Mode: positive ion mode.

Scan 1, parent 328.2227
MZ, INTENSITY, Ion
70.0655, 157, C4H8N+
72.0811, 274, C4H10N+
84.0809, 36, 
86.0966, 559, C5H12N+
116.0708, 999, C5H10NO2+
117.0740, 54, 
185.1653, 550, C10H21N2O+ (C6H9NO3 lost)
186.1686, 63, 
187.1444, 117, C9H19N2O2+ (C7H11NO2 lost)
213.1602, 222, C11H21N2O2+ (C5H9NO2 lost)
214.1636, 38, 
215.1393, 40, 
264.0187, 54, 
281.1692, 31, 
282.0289, 44, 
Interpretation: [M+H]+ of C16H29N3O4; a weak lead is Leu-Val-Pro, CC(C)CC(N)C(=O)NC(C(=O)N1CCCC1C(=O)O)C(C)C or something close to it. Class: Carboxylic acids and derivatives. tR 124 s.
Candidates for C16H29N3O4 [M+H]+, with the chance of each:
- 0.10 Ile-Val-Pro, CCC(C)C(N)C(=O)NC(C(=O)N1CCCC1C(=O)O)C(C)C
- 0.08 Val-Ile-Pro, CCC(C)C(NC(=O)C(N)C(C)C)C(=O)N1CCCC1C(=O)O
- 0.06 Leu-Val-Pro, CC(C)CC(N)C(=O)NC(C(=O)N1CCCC1C(=O)O)C(C)C
- 0.04 Val-Leu-Pro, CC(C)CC(NC(=O)C(N)C(C)C)C(=O)N1CCCC1C(=O)O
- 0.72 none of these

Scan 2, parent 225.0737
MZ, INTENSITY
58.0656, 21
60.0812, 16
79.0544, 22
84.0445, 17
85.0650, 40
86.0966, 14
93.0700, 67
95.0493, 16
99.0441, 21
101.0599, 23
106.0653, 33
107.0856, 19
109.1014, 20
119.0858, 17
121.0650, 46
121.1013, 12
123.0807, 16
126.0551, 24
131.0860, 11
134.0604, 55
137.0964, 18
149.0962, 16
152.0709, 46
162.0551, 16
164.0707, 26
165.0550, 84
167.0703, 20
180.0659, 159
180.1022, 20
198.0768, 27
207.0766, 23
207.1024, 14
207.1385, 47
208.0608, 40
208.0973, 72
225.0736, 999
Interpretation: C9H14NaO5+; most likely C9H14O5 as [M+Na]+. No structure assigned. tR 125 s.

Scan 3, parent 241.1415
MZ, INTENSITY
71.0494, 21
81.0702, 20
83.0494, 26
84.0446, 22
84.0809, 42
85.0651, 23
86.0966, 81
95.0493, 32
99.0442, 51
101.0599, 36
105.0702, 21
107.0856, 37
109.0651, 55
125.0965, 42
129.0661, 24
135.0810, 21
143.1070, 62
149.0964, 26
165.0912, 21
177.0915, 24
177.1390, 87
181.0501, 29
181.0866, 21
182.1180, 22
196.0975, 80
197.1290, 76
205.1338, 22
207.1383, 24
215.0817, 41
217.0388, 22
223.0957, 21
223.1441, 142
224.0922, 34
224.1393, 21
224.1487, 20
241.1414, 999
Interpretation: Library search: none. No confident formula. Small ions: 143.1070 C8H15O2+, 101.0599 C5H9O2+, 86.0966 C5H12N+, 85.0651 C5H9O+, 84.0809 C5H10N+, 71.0494 C4H7O+. tR 126 s.

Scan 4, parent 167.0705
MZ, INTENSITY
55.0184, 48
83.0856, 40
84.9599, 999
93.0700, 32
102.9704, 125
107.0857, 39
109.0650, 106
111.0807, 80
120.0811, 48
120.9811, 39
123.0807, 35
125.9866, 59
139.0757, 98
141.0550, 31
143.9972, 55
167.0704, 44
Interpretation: Ion formula C9H11O3+; adduct and structure open. Some main peaks are unassigned, so the spectrum may be mixed. tR 127 s.

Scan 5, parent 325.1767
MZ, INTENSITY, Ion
70.0655, 460, C4H8N+
71.0497, 47, C4H7O+
72.0811, 281, C4H10N+
84.0809, 185, C5H10N+
86.0967, 93, C5H12N+
89.1075, 46, C4H13N2+
99.0443, 86, C5H7O2+
110.0715, 66, 
116.0709, 180, C5H10NO2+
126.0555, 107, C6H8NO2+ (C10H17NO3 lost)
130.0868, 108, C6H12NO2+ (C10H13NO3 lost)
134.0606, 57, C8H8NO+ (C8H17NO4 lost)
154.0842, 47, 
179.1298, 75, 
183.1497, 375, C10H19N2O+ (C6H6O4 lost)
192.1021, 195, C11H14NO2+ (C5H11NO3 lost)
194.1419, 38, 
209.0818, 74, C11H13O4+ (C5H12N2O lost)
210.1132, 117, C11H16NO3+ (C5H9NO2 lost)
211.1057, 239, 
211.1446, 188, C11H19N2O2+ (C5H6O3 lost)
219.0661, 42, 
242.1619, 50, 
250.1077, 227, C13H16NO4+ (C3H9NO lost)
255.1335, 144, C12H19N2O4+ (C4H6O lost)
262.1555, 54, 
265.1188, 55, C13H17N2O4+ (C3H8O lost)
265.1548, 49, C14H21N2O3+ (C2H4O2 lost)
280.1657, 384, 
281.1694, 60, 
282.2292, 42, 
290.1035, 41, 
307.1662, 58, C16H23N2O4+ (H2O lost)
308.1506, 106, C16H22NO5+ (NH3 lost)
308.1971, 51, 
325.1767, 999, C16H25N2O5+ (precursor)
Interpretation: Tentative composition C16H25N2O5+. This scan alone may not settle the call. tR 128 s.

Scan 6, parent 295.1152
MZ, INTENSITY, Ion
69.0703, 60, C5H9+
86.0966, 999, C5H12N+
87.0999, 50, 
116.0709, 32, 
134.0816, 73, C5H12NO3+ (C6H3N5O lost)
136.0622, 173, C5H6N5+ (C6H9NO4 lost)
136.0761, 244, C8H10NO+ (C3H5N5O3 lost)
139.0758, 57, 
162.0412, 100, C6H4N5O+ (C5H11NO3 lost)
165.0547, 30, 
167.0705, 60, 
182.0817, 75, 
259.1180, 49, 
295.1156, 65, C11H15N6O4+ (precursor)
Interpretation: C11H15N6O4+; most likely C11H14N6O4 as [M+H]+. No structure assigned. tR 129 s.

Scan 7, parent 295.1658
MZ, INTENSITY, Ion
69.0702, 38, 
86.0966, 999, C5H12N+
87.0999, 52, 
134.0815, 55, C5H12NO3+ (C10H11NO lost)
136.0622, 137, 
136.0761, 209, C8H10NO+ (C7H13NO3 lost)
139.0758, 49, C8H11O2+ (C7H12N2O2 lost)
162.0412, 73, 
167.0704, 37, 
182.0815, 78, C9H12NO3+ (C6H11NO lost)
259.1179, 35, 
295.1654, 100, C15H23N2O4+ (precursor)
Interpretation: Likely H-Leu-Tyr-OH, CC(C)CC(N)C(=O)NC(Cc1ccc(O)cc1)C(=O)O or a close isomer (C15H22N2O4, [M+H]+). Class: Carboxylic acids and derivatives. tR 129 s.
Candidates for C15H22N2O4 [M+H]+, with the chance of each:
- 0.31 H-Leu-Tyr-OH, CC(C)CC(N)C(=O)NC(Cc1ccc(O)cc1)C(=O)O
- 0.11 Ile-Tyr, CCC(C)C(N)C(=O)NC(Cc1ccc(O)cc1)C(=O)O
- 0.58 none of these

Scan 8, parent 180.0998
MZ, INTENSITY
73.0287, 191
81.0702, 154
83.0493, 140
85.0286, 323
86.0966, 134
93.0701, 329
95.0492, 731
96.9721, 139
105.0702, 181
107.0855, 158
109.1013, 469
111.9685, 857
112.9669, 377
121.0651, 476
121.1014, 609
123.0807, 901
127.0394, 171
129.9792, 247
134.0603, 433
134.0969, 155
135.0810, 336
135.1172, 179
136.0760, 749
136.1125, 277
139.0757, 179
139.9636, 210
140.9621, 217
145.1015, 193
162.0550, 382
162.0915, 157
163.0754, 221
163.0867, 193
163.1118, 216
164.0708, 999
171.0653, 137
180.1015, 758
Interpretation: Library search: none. No confident formula. Small ions: 136.0760 C8H10NO+, 109.1013 C8H13+, 86.0966 C5H12N+, 85.0286 C4H5O2+, 83.0493 C5H7O+, 81.0702 C6H9+, 73.0287 C3H5O2+. tR 130 s.

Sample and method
Species: Homo sapiens
Mass spectrometer: Q Exactive
Study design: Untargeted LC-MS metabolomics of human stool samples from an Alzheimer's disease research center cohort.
Sample: material: stool
Data set: U19 Stanford ADRC Samples
